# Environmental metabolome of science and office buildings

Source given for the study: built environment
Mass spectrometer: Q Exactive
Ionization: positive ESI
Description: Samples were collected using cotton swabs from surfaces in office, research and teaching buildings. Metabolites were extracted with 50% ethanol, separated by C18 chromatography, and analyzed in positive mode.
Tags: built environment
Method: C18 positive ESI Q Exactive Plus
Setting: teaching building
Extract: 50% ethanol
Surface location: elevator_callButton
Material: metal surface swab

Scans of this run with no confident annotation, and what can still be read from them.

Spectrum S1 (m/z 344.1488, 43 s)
105.0334  2747 C7H5O+
123.0440  1249 C7H7O2+
163.0751  3730 C10H11O2+
165.0544  1077 C9H9O3+
181.0493  2603 C9H9O4+
193.0493  3008 C10H9O4+
211.0750  8350 C14H11O2+
263.1061  1121 C18H15O2+ loss of CH7NO3
285.1115  3149 C17H17O4+ loss of C2H5NO
344.1484  10000 C19H22NO5+ (precursor)
Assignment: Likely formula C19H18O5 ([M+NH4]+, ion C19H22NO5+). Estimated probability 0.81.

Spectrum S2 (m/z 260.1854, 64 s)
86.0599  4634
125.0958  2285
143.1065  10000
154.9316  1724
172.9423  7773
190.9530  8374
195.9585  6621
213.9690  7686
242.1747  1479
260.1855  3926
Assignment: Best ion formula, uncertain: C13H26NO4+. Some main peaks are unassigned, so the spectrum may be mixed.

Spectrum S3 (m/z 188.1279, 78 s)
55.0545  701 C4H7+
71.0855  1190 C5H11+
74.0236  10000 C2H4NO2+
97.1011  1763 C7H13+ loss of C2H5NO3
99.0803  3423 C6H11O+ loss of C3H7NO2
115.1116  4734 C7H15O+ loss of C2H3NO2
123.0803  1964 C8H11O+ loss of CH7NO2
142.1225  4517 C8H16NO+ loss of CH2O2
151.0752  751
188.1281  851 C9H18NO3+ (precursor)
Assignment: Tentatively 2-amino-4-oxononanoic acid, CCCCCC(=O)CC(N)C(=O)O (C9H17NO3, [M+H]+). Class: Carboxylic acids and derivatives. Estimated probability 0.70.
Possible structures for C9H17NO3 [M+H]+ (probability): 2-amino-4-oxononanoic acid, CCCCCC(=O)CC(N)C(=O)O, p=70%; other, p=30%

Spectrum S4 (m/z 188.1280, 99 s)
74.0236  10000 C2H4NO2+
81.0698  1863 C6H9+
95.0854  1313 C7H11+ loss of C2H7NO3
97.1011  2219 C7H13+ loss of C2H5NO3
99.0803  3584 C6H11O+ loss of C3H7NO2
115.1116  4395 C7H15O+ loss of C2H3NO2
123.0803  4255 C8H11O+ loss of CH7NO2
142.1225  4177 C8H16NO+ loss of CH2O2
151.0752  1620
165.9816  1333
Assignment: Tentatively 2-amino-4-oxononanoic acid, CCCCCC(=O)CC(N)C(=O)O (C9H17NO3, [M+H]+). Class: Carboxylic acids and derivatives. Estimated probability 0.67.
Possible structures for C9H17NO3 [M+H]+ (probability): 2-amino-4-oxononanoic acid, CCCCCC(=O)CC(N)C(=O)O, p=67%; other, p=33%

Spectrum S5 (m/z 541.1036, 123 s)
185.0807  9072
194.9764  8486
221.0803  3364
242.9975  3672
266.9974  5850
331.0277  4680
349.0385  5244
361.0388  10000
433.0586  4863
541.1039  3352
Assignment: No formula scored well. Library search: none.

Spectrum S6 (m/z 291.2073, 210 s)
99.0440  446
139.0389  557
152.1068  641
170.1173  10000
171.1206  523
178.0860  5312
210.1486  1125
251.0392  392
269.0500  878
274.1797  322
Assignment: Small ions: 170.1173 C9H16NO2+, 152.1068 C9H14NO+. Formula candidates: C17H27N2O2+, score 0.41. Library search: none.

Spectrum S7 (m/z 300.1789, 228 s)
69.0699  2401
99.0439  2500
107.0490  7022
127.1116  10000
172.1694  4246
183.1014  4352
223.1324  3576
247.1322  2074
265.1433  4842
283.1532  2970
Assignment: Mass differences fit NH3 to 283.1532. Small ions: 172.1694 C10H22NO+, 127.1116 C8H15O+, 107.0490 C7H7O+, 99.0439 C5H7O2+, 69.0699 C5H9+. No formula scored well. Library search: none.

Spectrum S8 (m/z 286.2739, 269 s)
81.0700  119 C6H9+
83.0855  129 C6H11+
95.0855  145 C7H11+
113.0596  1837 C6H9O2+
158.1904  162 C10H24N+
174.1489  207 C9H20NO2+
254.0897  125
269.1166  115
269.1530  163
286.2738  10000 C17H36NO2+ (precursor)
Assignment: Likely formula C17H36NO2 ([M]+, ion C17H36NO2+). Class: Fatty Acyls. Estimated probability 0.72.
Possible structures for C17H36NO2 [M]+ (probability): CCCCCCCC[N+](C)(C)CCCCCCC(=O)O (in silico), p=14%; other, p=86%

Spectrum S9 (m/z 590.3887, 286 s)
60.0446  10000
125.0960  1371 C8H13O+
160.1330  1571 C8H18NO2+
189.1119  1450 C9H17O4+
227.1274  3538 C12H19O4+
229.1431  1324 C12H21O4+
245.1381  2654 C12H21O5+
399.2372  1498 C21H35O7+
537.3420  999 C30H49O8+ loss of 2 H2O + NH3
590.3917  5264 C30H56NO10+ (precursor)
Assignment: Best ion formula, uncertain: C30H56NO10+. Another ion of the same compound would help confirm this. Estimated probability 0.62.

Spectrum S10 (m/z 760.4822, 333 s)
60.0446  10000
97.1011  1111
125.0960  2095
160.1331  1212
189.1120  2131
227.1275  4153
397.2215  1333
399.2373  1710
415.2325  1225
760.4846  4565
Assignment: Small ions: 160.1331 C8H18NO2+, 125.0960 C8H13O+, 97.1011 C7H13+, 60.0446 C2H6NO+. No formula scored well. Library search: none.

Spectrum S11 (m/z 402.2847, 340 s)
73.0284  245
158.1173  147
172.1330  648 C9H18NO2+
230.1385  759 C11H20NO4+
286.2009  10000 C15H28NO4+
287.2042  1110
402.2845  3945 C21H40NO6+ (precursor)
Assignment: Tentatively butyl 3-[bis(3-butoxy-3-oxopropyl)amino]propanoate, CCCCOC(=O)CCN(CCC(=O)OCCCC)CCC(=O)OCCCC (C21H39NO6, [M+H]+). Estimated probability 0.54.
Possible structures for C21H39NO6 [M+H]+ (probability): butyl 3-[bis(3-butoxy-3-oxopropyl)amino]propanoate, CCCCOC(=O)CCN(CCC(=O)OCCCC)CCC(=O)OCCCC, p=54%; CC(C)COC(=O)CCN(CCC(=O)OCC(C)C)CCC(=O)OCC(C)C, p=9%; other, p=37%

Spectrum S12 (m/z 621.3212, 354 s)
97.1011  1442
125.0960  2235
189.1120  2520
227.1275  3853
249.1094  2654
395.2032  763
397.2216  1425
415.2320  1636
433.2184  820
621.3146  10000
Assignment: Small ions: 125.0960 C8H13O+, 97.1011 C7H13+. No formula scored well. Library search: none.

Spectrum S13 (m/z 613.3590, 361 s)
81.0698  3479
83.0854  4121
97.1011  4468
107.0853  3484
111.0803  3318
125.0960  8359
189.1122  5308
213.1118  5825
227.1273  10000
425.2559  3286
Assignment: Small ions: 125.0960 C8H13O+, 111.0803 C7H11O+, 107.0853 C8H11+, 97.1011 C7H13+, 83.0854 C6H11+, 81.0698 C6H9+. Formula candidates: C33H49N4O7+, score 0.23; C32H53O11+, score 0.11. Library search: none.

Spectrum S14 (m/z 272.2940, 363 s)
57.0701  1098 C4H9+
58.0652  318 C3H8N+
62.0602  1502 C2H8NO+
71.0855  975 C5H11+
85.1010  392 C6H13+
156.1744  1341 C10H22N+
158.1902  982 C10H24N+
159.1936  1359
255.1738  405
272.2941  10000 C17H38NO+ (precursor)
Assignment: Likely formula C17H37NO ([M+H]+, ion C17H38NO+). A better scan would help confirm this. Estimated probability 0.84.
Possible structures for C17H37NO [M+H]+ (probability): CCCCCCCCCCCCCC(C)NCCO (in silico), p=10%; 2-pentadecoxyethanamine, CCCCCCCCCCCCCCCOCCN, p=8%; other, p=82%

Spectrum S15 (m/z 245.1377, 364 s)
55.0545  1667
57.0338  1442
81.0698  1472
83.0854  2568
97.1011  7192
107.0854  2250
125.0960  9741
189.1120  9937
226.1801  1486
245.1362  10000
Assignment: Mass differences fit C6H10O5 to 83.0854. Small ions: 125.0960 C8H13O+, 107.0854 C8H11+, 97.1011 C7H13+, 83.0854 C6H11+, 81.0698 C6H9+, 57.0338 C3H5O+, 55.0545 C4H7+. No formula scored well. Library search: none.

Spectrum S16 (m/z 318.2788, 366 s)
57.0702  510 C4H9+
69.0699  347
81.0698  361
88.0756  549 C4H10NO+
91.0541  10000 C7H7+
95.0854  468 C7H11+
106.0862  1357
226.2162  6997 C14H28NO+ loss of C7H8
227.2196  589
318.2787  8647 C21H36NO+ (precursor)
Assignment: Likely formula C21H36NO ([M]+, ion C21H36NO+). Class: Benzene and substituted derivatives. Estimated probability 0.89.
Possible structures for C21H36NO [M]+ (probability): CC(=O)CCCCCCCCCC[N+](C)(C)Cc1ccccc1 (in silico), p=23%; other, p=77%

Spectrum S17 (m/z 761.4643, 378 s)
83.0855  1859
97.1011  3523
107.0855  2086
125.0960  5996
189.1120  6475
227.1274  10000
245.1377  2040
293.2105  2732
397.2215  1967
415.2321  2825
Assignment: Small ions: 125.0960 C8H13O+, 107.0855 C8H11+, 97.1011 C7H13+, 83.0855 C6H11+. No formula scored well. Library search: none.

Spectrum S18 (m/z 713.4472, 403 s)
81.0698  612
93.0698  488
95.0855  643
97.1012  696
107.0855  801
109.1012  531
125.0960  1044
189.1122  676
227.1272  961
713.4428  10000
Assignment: Formula candidates: C38H65O12+, score 0.65. The first would be C38H64O12 as [M+H]+. Assuming C38H65O12+: assigned ions: 227.1272 C12H19O4+, 189.1122 C9H17O4+, 125.0960 C8H13O+, 109.1012 C8H13+, 107.0855 C8H11+, 97.1012 C7H13+, 95.0855 C7H11+, 93.0698 C7H9+, 81.0698 C6H9+. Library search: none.

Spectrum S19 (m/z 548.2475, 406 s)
57.0702  963 C4H9+
71.0855  1652 C5H11+
85.1011  864 C6H13+
89.0596  3372 C4H9O2+
105.0334  3293 C7H5O+
133.0858  1930 C6H13O3+
149.0595  6758 C9H9O2+
163.0751  10000 C10H11O2+
193.0860  991 C11H13O3+
351.1436  1299 C18H23O7+
Assignment: Likely formula C28H34O10 ([M+NH4]+, ion C28H38NO10+). A better scan would help confirm this. Estimated probability 0.82.

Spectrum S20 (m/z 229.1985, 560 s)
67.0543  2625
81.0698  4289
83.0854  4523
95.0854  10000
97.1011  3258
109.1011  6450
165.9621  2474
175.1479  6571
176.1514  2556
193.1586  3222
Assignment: Composition C13H26NO2+; not identified further. What was isolated is the M+1 isotope of that ion. Estimated probability 0.91.

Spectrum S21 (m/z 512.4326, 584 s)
59.0494  2485 C3H7O+
85.0647  2712 C5H9O+
89.0597  5527
99.0441  9136 C5H7O2+
101.0596  4304 C5H9O2+
113.0595  3923 C6H9O2+
133.1011  5356 C10H13+
175.1114  6436 C12H15O+
193.1220  6221 C12H17O2+
211.1328  10000 C12H19O3+
Assignment: Likely formula C30H54O5 ([M+NH4]+, ion C30H58NO5+). Estimated probability 0.74.

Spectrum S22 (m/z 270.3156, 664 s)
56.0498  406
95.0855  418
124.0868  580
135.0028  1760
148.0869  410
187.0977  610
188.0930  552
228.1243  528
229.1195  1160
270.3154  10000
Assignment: Best ion formula, uncertain: C18H40N+. The call may need more than this one scan.

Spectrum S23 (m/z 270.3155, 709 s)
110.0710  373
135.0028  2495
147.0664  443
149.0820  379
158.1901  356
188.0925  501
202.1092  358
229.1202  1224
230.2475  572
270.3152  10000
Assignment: Best ion formula, uncertain: C18H40N+. The call may need more than this one scan.
